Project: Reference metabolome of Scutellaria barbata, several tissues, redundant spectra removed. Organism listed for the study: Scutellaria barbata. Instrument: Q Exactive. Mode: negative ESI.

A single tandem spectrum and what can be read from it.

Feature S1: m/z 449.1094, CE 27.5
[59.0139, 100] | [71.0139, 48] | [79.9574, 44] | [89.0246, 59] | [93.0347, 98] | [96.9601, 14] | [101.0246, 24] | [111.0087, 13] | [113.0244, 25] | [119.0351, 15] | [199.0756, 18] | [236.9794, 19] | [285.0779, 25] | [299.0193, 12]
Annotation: Best ion formula, uncertain: C21H21O11-. Confidence 0.85.
